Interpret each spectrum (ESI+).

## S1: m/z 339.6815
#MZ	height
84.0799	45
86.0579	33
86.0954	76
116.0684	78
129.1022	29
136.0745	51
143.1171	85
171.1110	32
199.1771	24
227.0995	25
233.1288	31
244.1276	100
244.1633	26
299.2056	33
By mass alone: 86.0954 C5H12N+, 84.0799 C5H10N+. No formula scored well. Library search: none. Retention time: 2.3 min.

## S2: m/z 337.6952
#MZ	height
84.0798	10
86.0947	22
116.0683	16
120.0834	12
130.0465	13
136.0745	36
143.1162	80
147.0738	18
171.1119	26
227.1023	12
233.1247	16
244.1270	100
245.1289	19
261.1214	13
By mass alone: 84.0798 C5H10N+. No formula scored well. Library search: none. Retention time: 2.3 min.

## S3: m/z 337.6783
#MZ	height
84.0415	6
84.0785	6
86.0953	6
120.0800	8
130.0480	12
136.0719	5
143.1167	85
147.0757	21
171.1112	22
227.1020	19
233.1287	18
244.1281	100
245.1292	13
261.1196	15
By mass alone: 120.0800 C8H10N+, 86.0953 C5H12N+. No formula scored well. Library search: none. Retention time: 2.3 min.

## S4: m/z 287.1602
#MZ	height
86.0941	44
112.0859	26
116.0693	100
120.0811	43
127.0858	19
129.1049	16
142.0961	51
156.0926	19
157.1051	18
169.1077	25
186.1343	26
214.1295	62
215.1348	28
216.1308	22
By mass alone: 120.0811 C8H10N+, 116.0693 C5H10NO2+. No formula scored well. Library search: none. Retention time: 2.4 min.

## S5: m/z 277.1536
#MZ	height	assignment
84.0796	16	C5H10N+
86.0957	67	C5H12N+
107.0477	57	C7H7O+
110.0712	14
120.0784	20
130.0474	11
136.0749	79	C8H10NO+
171.1122	28	C8H15N2O2+
197.1659	15
211.1423	33	C11H19N2O2+
227.1003	14
249.1571	22	C14H21N2O2+
263.1464	13
277.1536	100	C15H21N2O3+ precursor
[M+H]+ of C15H20N2O3; a weak lead is Cyclo(Tyr-Leu), CC(C)CC1NC(=O)C(Cc2ccc(O)cc2)NC1=O or something close to it. Retention time: 2.4 min.
Chance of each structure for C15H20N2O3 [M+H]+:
40% Cyclo(Tyr-Leu), CC(C)CC1NC(=O)C(Cc2ccc(O)cc2)NC1=O
11% CCC(C)C1NC(=O)C(Cc2ccc(O)cc2)NC1=O
49% not listed

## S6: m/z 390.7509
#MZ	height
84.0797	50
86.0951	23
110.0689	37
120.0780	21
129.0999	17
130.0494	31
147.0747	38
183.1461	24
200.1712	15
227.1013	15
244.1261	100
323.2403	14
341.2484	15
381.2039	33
By mass alone: 130.0494 C5H8NO3+, 86.0951 C5H12N+, 84.0797 C5H10N+. No formula scored well. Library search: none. Retention time: 2.4 min.

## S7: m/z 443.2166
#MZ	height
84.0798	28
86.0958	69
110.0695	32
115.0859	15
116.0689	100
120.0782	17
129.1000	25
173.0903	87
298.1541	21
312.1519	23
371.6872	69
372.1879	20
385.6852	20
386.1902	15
By mass alone: 115.0859 C5H11N2O+, 86.0958 C5H12N+, 84.0798 C5H10N+. No formula scored well. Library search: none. Retention time: 2.4 min.

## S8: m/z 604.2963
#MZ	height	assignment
86.0941	9
129.1010	8	C6H13N2O+
136.0735	18
169.1327	27	C9H17N2O+
197.1275	12	C10H17N2O2+
227.1000	19
233.1277	16	C13H17N2O2+
261.1219	15	C14H17N2O3+
326.1749	8	C20H24NO3+
360.1898	11	C19H26N3O4+
441.2334	12	C20H33N4O7+
489.2347	43	C24H33N4O7+
490.2369	12
604.2965	100	C29H42N5O9+ precursor
[M+H]+ of C29H41N5O9; a weak lead is beta-casochemotide-1, CC(C)C(NC(=O)C1CCCN1C(=O)C(N)Cc1ccc(O)cc1)C(=O)NC(CCC(=O)O)C(=O)N1CCCC1C(=O)O or something close to it. Likely class: Polypeptides. Retention time: 2.4 min.
Chance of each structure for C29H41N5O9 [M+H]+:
52% beta-casochemotide-1, CC(C)C(NC(=O)C1CCCN1C(=O)C(N)Cc1ccc(O)cc1)C(=O)NC(CCC(=O)O)C(=O)N1CCCC1C(=O)O
48% not listed

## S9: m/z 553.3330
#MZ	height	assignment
86.0584	8
86.0956	26	C5H12N+
110.0679	8
120.0783	22
129.1016	12	C6H13N2O+
136.0742	21
147.0727	15
171.0732	7
211.1445	18	C11H19N2O2+
244.1279	100	C10H18N3O4+
245.1116	67	C10H17N2O5+
283.1389	10	C12H19N4O4+
310.2127	7	C16H28N3O3+
553.3320	69	C26H45N6O7+ precursor
[M+H]+ of C26H44N6O7; a weak lead is CC(C)CC(N)C(=O)N1CCCC1C(=O)NC(C(=O)N1CCCC1C(=O)NC(CCC(N)=O)C(=O)O)C(C)C or something close to it. Retention time: 2.4 min.
Chance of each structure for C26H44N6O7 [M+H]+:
54% CC(C)CC(N)C(=O)N1CCCC1C(=O)NC(C(=O)N1CCCC1C(=O)NC(CCC(N)=O)C(=O)O)C(C)C
5% CCC(C)C(N)C(=O)N1CCCC1C(=O)NC(C(=O)N1CCCC1C(=O)NC(CCC(N)=O)C(=O)O)C(C)C (in silico)
41% not listed

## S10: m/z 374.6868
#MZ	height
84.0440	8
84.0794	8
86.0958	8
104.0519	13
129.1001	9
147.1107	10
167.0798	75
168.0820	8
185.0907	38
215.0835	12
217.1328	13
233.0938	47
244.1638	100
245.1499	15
By mass alone: 86.0958 C5H12N+, 84.0794 C5H10N+, 84.0440 C4H6NO+. No formula scored well. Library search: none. Retention time: 2.4 min.

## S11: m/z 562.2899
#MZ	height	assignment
86.0950	4	C5H12N+
104.0497	5	C7H6N+
110.0697	3
130.0846	5
141.0656	4	C6H9N2O2+
175.1062	7	C7H15N2O3+
185.0900	10	C6H11N5O2+•
203.1012	5	C8H15N2O4+
229.1529	100	C11H21N2O3+
230.1573	10
316.1322	14	C13H22N3O4S+
334.1389	3
360.1925	14
562.2879	4	C24H44N5O8S+ precursor
C24H44N5O8S+; most likely C24H43N5O8S as [M+H]+. No structure assigned. Retention time: 2.5 min.

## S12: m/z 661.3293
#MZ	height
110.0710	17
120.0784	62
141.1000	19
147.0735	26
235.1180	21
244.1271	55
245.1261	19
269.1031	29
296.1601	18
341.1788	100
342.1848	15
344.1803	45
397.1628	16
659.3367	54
No formula scored well. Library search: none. Retention time: 2.6 min.

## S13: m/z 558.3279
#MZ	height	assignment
171.1477	2
199.1402	2
263.1367	24
264.1397	4
360.1903	100	C19H26N3O4+
361.1932	21
Likely CC(C)C(N)C(=O)NC(C(=O)N1CCCC1C(=O)N1CCCC1C(=O)NC(Cc1ccccc1)C(=O)O)C(C)C or a close isomer (C29H43N5O6, [M+H]+). Likely class: Polypeptides. Retention time: 2.6 min.
Chance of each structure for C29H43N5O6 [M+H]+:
78% CC(C)C(N)C(=O)NC(C(=O)N1CCCC1C(=O)N1CCCC1C(=O)NC(Cc1ccccc1)C(=O)O)C(C)C
22% not listed

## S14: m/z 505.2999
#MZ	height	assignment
84.0805	3
86.0957	11	C5H12N+
120.0825	3
129.1031	3
136.0735	20
137.0767	3
159.0886	3
226.1141	4
229.1530	100	C11H21N2O3+
230.1117	13	C9H16N3O4+
230.1585	12
249.1563	11
250.1625	5
277.1530	3
C26H41N4O6+; most likely C26H40N4O6 as [M+H]+. No structure assigned. Retention time: 2.6 min.

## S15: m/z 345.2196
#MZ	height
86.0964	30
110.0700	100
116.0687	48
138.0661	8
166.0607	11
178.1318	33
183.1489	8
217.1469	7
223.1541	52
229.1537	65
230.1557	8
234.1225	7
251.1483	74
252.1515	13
Reads as magnesium adduct ion (MgC13H34N2O5Na+). Retention time: 2.6 min.

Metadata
Study organism: Homo sapiens
MS platform: maXis
Study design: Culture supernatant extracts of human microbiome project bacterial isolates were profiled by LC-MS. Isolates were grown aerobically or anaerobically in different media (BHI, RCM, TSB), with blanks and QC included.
Medium: reinforced clostridial medium
Extract: SPE, 100% methanol elution
Setting: anaerobic
Method: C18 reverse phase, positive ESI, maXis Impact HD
Material: culture supernatant
Title: HMP cultures full set
Repository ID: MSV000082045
